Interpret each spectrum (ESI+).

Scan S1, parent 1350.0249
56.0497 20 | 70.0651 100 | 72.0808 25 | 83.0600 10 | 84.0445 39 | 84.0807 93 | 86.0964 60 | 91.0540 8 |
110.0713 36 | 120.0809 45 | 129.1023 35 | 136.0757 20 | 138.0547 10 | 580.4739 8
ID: Fragments with one fitting formula: 138.0547 C7H8NO2+, 129.1023 C6H13N2O+, 110.0713 C5H8N3+, 91.0540 C7H7+, 86.0964 C5H12N+, 84.0807 C5H10N+, 84.0445 C4H6NO+, 83.0600 C4H7N2+, 72.0808 C4H10N+, 70.0651 C4H8N+, 56.0497 C3H6N+. Elutes at 338 s.

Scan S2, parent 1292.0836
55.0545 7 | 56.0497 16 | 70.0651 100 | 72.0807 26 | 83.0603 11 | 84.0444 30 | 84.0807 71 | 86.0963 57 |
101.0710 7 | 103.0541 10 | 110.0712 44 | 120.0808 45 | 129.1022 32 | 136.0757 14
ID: Fragments with one fitting formula: 129.1022 C6H13N2O+, 110.0712 C5H8N3+, 103.0541 C8H7+, 101.0710 C4H9N2O+, 86.0963 C5H12N+, 84.0807 C5H10N+, 84.0444 C4H6NO+, 83.0603 C4H7N2+, 72.0807 C4H10N+, 70.0651 C4H8N+, 56.0497 C3H6N+, 55.0545 C4H7+. Elutes at 338 s.

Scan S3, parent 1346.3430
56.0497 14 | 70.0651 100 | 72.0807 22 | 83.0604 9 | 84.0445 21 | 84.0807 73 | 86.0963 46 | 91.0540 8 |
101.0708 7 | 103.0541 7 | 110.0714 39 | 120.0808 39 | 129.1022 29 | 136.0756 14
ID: Fragments with one fitting formula: 129.1022 C6H13N2O+, 110.0714 C5H8N3+, 103.0541 C8H7+, 101.0708 C4H9N2O+, 91.0540 C7H7+, 86.0963 C5H12N+, 84.0807 C5H10N+, 84.0445 C4H6NO+, 83.0604 C4H7N2+, 72.0807 C4H10N+, 70.0651 C4H8N+, 56.0497 C3H6N+. Elutes at 339 s.

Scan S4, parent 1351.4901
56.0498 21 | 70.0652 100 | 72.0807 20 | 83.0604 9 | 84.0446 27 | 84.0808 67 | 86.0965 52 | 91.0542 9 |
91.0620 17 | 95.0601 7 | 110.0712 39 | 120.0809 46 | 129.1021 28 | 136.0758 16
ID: Fragments with one fitting formula: 129.1021 C6H13N2O+, 110.0712 C5H8N3+, 95.0601 C5H7N2+, 91.0542 C7H7+, 86.0965 C5H12N+, 84.0808 C5H10N+, 84.0446 C4H6NO+, 83.0604 C4H7N2+, 72.0807 C4H10N+, 70.0652 C4H8N+, 56.0498 C3H6N+. Elutes at 340 s.

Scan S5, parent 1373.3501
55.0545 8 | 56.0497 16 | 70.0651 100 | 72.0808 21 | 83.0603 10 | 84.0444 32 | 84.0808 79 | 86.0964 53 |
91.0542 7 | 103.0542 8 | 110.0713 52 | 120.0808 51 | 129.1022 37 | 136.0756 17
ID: Fragments with one fitting formula: 129.1022 C6H13N2O+, 110.0713 C5H8N3+, 103.0542 C8H7+, 91.0542 C7H7+, 86.0964 C5H12N+, 84.0808 C5H10N+, 84.0444 C4H6NO+, 83.0603 C4H7N2+, 72.0808 C4H10N+, 70.0651 C4H8N+, 56.0497 C3H6N+, 55.0545 C4H7+. Elutes at 340 s.

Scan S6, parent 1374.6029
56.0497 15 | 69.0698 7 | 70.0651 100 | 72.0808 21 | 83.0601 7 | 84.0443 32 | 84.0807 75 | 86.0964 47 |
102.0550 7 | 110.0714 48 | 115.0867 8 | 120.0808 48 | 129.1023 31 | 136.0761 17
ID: Fragments with one fitting formula: 129.1023 C6H13N2O+, 115.0867 C5H11N2O+, 110.0714 C5H8N3+, 102.0550 C4H8NO2+, 86.0964 C5H12N+, 84.0807 C5H10N+, 84.0443 C4H6NO+, 83.0601 C4H7N2+, 72.0808 C4H10N+, 70.0651 C4H8N+, 69.0698 C5H9+, 56.0497 C3H6N+. Elutes at 342 s.

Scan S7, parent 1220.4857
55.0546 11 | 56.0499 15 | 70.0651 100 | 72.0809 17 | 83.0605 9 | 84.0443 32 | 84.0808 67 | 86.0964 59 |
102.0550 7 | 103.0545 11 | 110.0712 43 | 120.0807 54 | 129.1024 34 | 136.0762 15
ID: Fragments with one fitting formula: 129.1024 C6H13N2O+, 110.0712 C5H8N3+, 103.0545 C8H7+, 102.0550 C4H8NO2+, 86.0964 C5H12N+, 84.0808 C5H10N+, 84.0443 C4H6NO+, 83.0605 C4H7N2+, 72.0809 C4H10N+, 70.0651 C4H8N+, 56.0499 C3H6N+, 55.0546 C4H7+. Elutes at 343 s.

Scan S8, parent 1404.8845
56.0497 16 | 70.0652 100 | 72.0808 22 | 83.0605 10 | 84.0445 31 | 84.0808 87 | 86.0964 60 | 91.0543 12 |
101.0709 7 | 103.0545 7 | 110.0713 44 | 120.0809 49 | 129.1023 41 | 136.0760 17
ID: Fragments with one fitting formula: 129.1023 C6H13N2O+, 110.0713 C5H8N3+, 103.0545 C8H7+, 101.0709 C4H9N2O+, 91.0543 C7H7+, 86.0964 C5H12N+, 84.0808 C5H10N+, 84.0445 C4H6NO+, 83.0605 C4H7N2+, 72.0808 C4H10N+, 70.0652 C4H8N+, 56.0497 C3H6N+. Elutes at 344 s.

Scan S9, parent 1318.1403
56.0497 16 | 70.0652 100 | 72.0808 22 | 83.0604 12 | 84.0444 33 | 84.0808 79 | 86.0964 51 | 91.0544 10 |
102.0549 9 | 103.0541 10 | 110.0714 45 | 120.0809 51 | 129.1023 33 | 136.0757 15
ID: Fragments with one fitting formula: 129.1023 C6H13N2O+, 110.0714 C5H8N3+, 103.0541 C8H7+, 102.0549 C4H8NO2+, 91.0544 C7H7+, 86.0964 C5H12N+, 84.0808 C5H10N+, 84.0444 C4H6NO+, 83.0604 C4H7N2+, 72.0808 C4H10N+, 70.0652 C4H8N+, 56.0497 C3H6N+. Elutes at 344 s.

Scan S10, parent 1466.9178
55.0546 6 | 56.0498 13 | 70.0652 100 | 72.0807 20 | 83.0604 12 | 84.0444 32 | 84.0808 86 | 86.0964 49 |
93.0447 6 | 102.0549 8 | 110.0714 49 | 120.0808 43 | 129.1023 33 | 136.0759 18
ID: Fragments with one fitting formula: 129.1023 C6H13N2O+, 110.0714 C5H8N3+, 102.0549 C4H8NO2+, 93.0447 C5H5N2+, 86.0964 C5H12N+, 84.0808 C5H10N+, 84.0444 C4H6NO+, 83.0604 C4H7N2+, 72.0807 C4H10N+, 70.0652 C4H8N+, 56.0498 C3H6N+, 55.0546 C4H7+. Elutes at 344 s.

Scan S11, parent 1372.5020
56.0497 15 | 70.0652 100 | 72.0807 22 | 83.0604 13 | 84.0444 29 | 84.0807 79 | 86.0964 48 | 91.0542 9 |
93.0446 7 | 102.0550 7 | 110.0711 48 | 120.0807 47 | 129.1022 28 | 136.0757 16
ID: Fragments with one fitting formula: 129.1022 C6H13N2O+, 110.0711 C5H8N3+, 102.0550 C4H8NO2+, 93.0446 C5H5N2+, 91.0542 C7H7+, 86.0964 C5H12N+, 84.0807 C5H10N+, 84.0444 C4H6NO+, 83.0604 C4H7N2+, 72.0807 C4H10N+, 70.0652 C4H8N+, 56.0497 C3H6N+. Elutes at 346 s.

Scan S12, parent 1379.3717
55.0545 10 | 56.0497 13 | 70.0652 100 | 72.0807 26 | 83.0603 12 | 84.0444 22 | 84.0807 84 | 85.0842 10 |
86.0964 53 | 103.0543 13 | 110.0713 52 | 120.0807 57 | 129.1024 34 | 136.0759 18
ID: Fragments with one fitting formula: 129.1024 C6H13N2O+, 110.0713 C5H8N3+, 103.0543 C8H7+, 86.0964 C5H12N+, 84.0807 C5H10N+, 84.0444 C4H6NO+, 83.0603 C4H7N2+, 72.0807 C4H10N+, 70.0652 C4H8N+, 56.0497 C3H6N+, 55.0545 C4H7+. Elutes at 347 s.

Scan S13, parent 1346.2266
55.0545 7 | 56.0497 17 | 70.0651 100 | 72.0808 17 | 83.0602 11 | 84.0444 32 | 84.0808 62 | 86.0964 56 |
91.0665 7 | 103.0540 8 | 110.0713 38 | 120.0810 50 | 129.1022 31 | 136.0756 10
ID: Fragments with one fitting formula: 129.1022 C6H13N2O+, 110.0713 C5H8N3+, 103.0540 C8H7+, 86.0964 C5H12N+, 84.0808 C5H10N+, 84.0444 C4H6NO+, 83.0602 C4H7N2+, 72.0808 C4H10N+, 70.0651 C4H8N+, 56.0497 C3H6N+, 55.0545 C4H7+. Elutes at 348 s.

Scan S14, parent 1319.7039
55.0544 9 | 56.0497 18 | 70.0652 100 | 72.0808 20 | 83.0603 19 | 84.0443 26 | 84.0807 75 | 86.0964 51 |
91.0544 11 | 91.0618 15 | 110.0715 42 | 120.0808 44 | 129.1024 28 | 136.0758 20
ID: Fragments with one fitting formula: 129.1024 C6H13N2O+, 110.0715 C5H8N3+, 91.0544 C7H7+, 86.0964 C5H12N+, 84.0807 C5H10N+, 84.0443 C4H6NO+, 83.0603 C4H7N2+, 72.0808 C4H10N+, 70.0652 C4H8N+, 56.0497 C3H6N+, 55.0544 C4H7+. Elutes at 350 s.

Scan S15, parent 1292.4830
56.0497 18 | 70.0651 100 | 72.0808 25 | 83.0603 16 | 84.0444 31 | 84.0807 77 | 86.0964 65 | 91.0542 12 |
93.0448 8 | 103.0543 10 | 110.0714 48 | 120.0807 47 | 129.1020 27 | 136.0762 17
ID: Fragments with one fitting formula: 129.1020 C6H13N2O+, 110.0714 C5H8N3+, 103.0543 C8H7+, 93.0448 C5H5N2+, 91.0542 C7H7+, 86.0964 C5H12N+, 84.0807 C5H10N+, 84.0444 C4H6NO+, 83.0603 C4H7N2+, 72.0808 C4H10N+, 70.0651 C4H8N+, 56.0497 C3H6N+. Elutes at 351 s.

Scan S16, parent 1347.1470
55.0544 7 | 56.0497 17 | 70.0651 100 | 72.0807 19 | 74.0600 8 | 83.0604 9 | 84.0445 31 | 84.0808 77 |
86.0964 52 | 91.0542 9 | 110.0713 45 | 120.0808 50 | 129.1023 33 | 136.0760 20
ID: Fragments with one fitting formula: 129.1023 C6H13N2O+, 110.0713 C5H8N3+, 91.0542 C7H7+, 86.0964 C5H12N+, 84.0808 C5H10N+, 84.0445 C4H6NO+, 83.0604 C4H7N2+, 74.0600 C3H8NO+, 72.0807 C4H10N+, 70.0651 C4H8N+, 56.0497 C3H6N+, 55.0544 C4H7+. Elutes at 359 s.

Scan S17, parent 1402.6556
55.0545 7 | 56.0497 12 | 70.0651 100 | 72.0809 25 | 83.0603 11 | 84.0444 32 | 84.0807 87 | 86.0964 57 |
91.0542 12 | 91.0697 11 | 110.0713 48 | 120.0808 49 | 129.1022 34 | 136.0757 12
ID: Fragments with one fitting formula: 129.1022 C6H13N2O+, 110.0713 C5H8N3+, 91.0542 C7H7+, 86.0964 C5H12N+, 84.0807 C5H10N+, 84.0444 C4H6NO+, 83.0603 C4H7N2+, 72.0809 C4H10N+, 70.0651 C4H8N+, 56.0497 C3H6N+, 55.0545 C4H7+. Elutes at 360 s.

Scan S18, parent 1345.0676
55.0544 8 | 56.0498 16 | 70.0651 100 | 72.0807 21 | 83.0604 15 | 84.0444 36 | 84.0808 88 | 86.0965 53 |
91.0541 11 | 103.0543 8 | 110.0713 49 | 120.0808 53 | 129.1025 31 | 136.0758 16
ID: Fragments with one fitting formula: 129.1025 C6H13N2O+, 110.0713 C5H8N3+, 103.0543 C8H7+, 91.0541 C7H7+, 86.0965 C5H12N+, 84.0808 C5H10N+, 84.0444 C4H6NO+, 83.0604 C4H7N2+, 72.0807 C4H10N+, 70.0651 C4H8N+, 56.0498 C3H6N+, 55.0544 C4H7+. Elutes at 361 s.

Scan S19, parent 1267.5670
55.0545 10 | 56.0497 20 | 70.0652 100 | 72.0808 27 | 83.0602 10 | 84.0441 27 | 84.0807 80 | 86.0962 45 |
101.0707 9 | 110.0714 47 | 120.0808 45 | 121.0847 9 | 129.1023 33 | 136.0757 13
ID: Fragments with one fitting formula: 129.1023 C6H13N2O+, 110.0714 C5H8N3+, 101.0707 C4H9N2O+, 86.0962 C5H12N+, 84.0807 C5H10N+, 84.0441 C4H6NO+, 83.0602 C4H7N2+, 72.0808 C4H10N+, 70.0652 C4H8N+, 56.0497 C3H6N+, 55.0545 C4H7+. Elutes at 362 s.

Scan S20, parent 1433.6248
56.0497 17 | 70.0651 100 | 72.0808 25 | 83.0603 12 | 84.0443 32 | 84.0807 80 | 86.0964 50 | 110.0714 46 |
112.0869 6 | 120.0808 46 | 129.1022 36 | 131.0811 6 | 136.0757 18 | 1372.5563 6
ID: Fragments with one fitting formula: 131.0811 C5H11N2O2+, 129.1022 C6H13N2O+, 112.0869 C5H10N3+, 110.0714 C5H8N3+, 86.0964 C5H12N+, 84.0807 C5H10N+, 84.0443 C4H6NO+, 83.0603 C4H7N2+, 72.0808 C4H10N+, 70.0651 C4H8N+, 56.0497 C3H6N+. Elutes at 362 s.

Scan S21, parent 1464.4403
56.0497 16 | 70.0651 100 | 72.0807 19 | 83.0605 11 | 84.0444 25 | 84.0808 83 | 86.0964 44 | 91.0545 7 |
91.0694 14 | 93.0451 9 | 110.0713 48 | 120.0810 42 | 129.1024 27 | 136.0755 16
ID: Fragments with one fitting formula: 129.1024 C6H13N2O+, 110.0713 C5H8N3+, 93.0451 C5H5N2+, 91.0545 C7H7+, 86.0964 C5H12N+, 84.0808 C5H10N+, 84.0444 C4H6NO+, 83.0605 C4H7N2+, 72.0807 C4H10N+, 70.0651 C4H8N+, 56.0497 C3H6N+. Elutes at 363 s.

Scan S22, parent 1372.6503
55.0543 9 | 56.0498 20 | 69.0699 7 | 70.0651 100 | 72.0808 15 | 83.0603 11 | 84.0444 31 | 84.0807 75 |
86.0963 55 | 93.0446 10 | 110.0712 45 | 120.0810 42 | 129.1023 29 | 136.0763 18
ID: Fragments with one fitting formula: 129.1023 C6H13N2O+, 110.0712 C5H8N3+, 93.0446 C5H5N2+, 86.0963 C5H12N+, 84.0807 C5H10N+, 84.0444 C4H6NO+, 83.0603 C4H7N2+, 72.0808 C4H10N+, 70.0651 C4H8N+, 69.0699 C5H9+, 56.0498 C3H6N+, 55.0543 C4H7+. Elutes at 363 s.

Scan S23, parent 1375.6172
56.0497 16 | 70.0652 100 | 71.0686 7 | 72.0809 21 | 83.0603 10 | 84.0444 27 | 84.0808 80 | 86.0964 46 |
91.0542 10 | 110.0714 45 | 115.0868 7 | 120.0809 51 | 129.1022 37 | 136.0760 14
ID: Fragments with one fitting formula: 129.1022 C6H13N2O+, 115.0868 C5H11N2O+, 110.0714 C5H8N3+, 91.0542 C7H7+, 86.0964 C5H12N+, 84.0808 C5H10N+, 84.0444 C4H6NO+, 83.0603 C4H7N2+, 72.0809 C4H10N+, 70.0652 C4H8N+, 56.0497 C3H6N+. Elutes at 365 s.

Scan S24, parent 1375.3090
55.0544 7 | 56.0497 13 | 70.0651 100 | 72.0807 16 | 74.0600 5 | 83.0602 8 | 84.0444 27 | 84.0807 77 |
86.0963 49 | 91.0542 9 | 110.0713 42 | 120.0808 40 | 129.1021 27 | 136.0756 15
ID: Fragments with one fitting formula: 129.1021 C6H13N2O+, 110.0713 C5H8N3+, 91.0542 C7H7+, 86.0963 C5H12N+, 84.0807 C5H10N+, 84.0444 C4H6NO+, 83.0602 C4H7N2+, 74.0600 C3H8NO+, 72.0807 C4H10N+, 70.0651 C4H8N+, 56.0497 C3H6N+, 55.0544 C4H7+. Elutes at 367 s.

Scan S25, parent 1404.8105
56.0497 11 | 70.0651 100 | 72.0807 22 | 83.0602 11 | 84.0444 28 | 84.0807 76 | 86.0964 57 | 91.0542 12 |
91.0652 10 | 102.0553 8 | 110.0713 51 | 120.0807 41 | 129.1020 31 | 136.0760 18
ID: Fragments with one fitting formula: 129.1020 C6H13N2O+, 110.0713 C5H8N3+, 102.0553 C4H8NO2+, 91.0542 C7H7+, 86.0964 C5H12N+, 84.0807 C5H10N+, 84.0444 C4H6NO+, 83.0602 C4H7N2+, 72.0807 C4H10N+, 70.0651 C4H8N+, 56.0497 C3H6N+. Elutes at 370 s.

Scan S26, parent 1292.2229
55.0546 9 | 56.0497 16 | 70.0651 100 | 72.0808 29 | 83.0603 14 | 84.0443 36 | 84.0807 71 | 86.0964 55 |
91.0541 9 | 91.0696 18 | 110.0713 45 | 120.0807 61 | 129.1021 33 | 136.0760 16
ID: Fragments with one fitting formula: 129.1021 C6H13N2O+, 110.0713 C5H8N3+, 91.0541 C7H7+, 86.0964 C5H12N+, 84.0807 C5H10N+, 84.0443 C4H6NO+, 83.0603 C4H7N2+, 72.0808 C4H10N+, 70.0651 C4H8N+, 56.0497 C3H6N+, 55.0546 C4H7+. Elutes at 374 s.

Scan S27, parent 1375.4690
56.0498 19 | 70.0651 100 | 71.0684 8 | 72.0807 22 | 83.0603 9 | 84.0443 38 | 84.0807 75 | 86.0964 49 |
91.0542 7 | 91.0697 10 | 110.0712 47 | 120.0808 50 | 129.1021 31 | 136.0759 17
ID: Fragments with one fitting formula: 129.1021 C6H13N2O+, 110.0712 C5H8N3+, 91.0542 C7H7+, 86.0964 C5H12N+, 84.0807 C5H10N+, 84.0443 C4H6NO+, 83.0603 C4H7N2+, 72.0807 C4H10N+, 70.0651 C4H8N+, 56.0498 C3H6N+. Elutes at 375 s.

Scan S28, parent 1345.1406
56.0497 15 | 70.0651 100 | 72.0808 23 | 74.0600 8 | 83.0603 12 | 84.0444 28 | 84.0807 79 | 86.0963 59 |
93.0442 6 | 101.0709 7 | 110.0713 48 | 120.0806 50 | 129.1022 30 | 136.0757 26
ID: Fragments with one fitting formula: 129.1022 C6H13N2O+, 110.0713 C5H8N3+, 101.0709 C4H9N2O+, 86.0963 C5H12N+, 84.0807 C5H10N+, 84.0444 C4H6NO+, 83.0603 C4H7N2+, 74.0600 C3H8NO+, 72.0808 C4H10N+, 70.0651 C4H8N+, 56.0497 C3H6N+. Elutes at 375 s.

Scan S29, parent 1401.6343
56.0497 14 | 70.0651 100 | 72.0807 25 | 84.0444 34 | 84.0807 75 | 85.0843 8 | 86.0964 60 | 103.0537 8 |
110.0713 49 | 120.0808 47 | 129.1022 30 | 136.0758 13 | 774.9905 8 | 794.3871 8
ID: Fragments with one fitting formula: 129.1022 C6H13N2O+, 110.0713 C5H8N3+, 103.0537 C8H7+, 86.0964 C5H12N+, 84.0807 C5H10N+, 84.0444 C4H6NO+, 72.0807 C4H10N+, 70.0651 C4H8N+, 56.0497 C3H6N+. Elutes at 380 s.

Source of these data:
Source: Mus musculus
MS platform: Q Exactive
Material: blood serum
Extract: 70% methanol
Title: BAAT knockout mouse metabolome
Tags: Mouse, bile acid, BAAT
Accession: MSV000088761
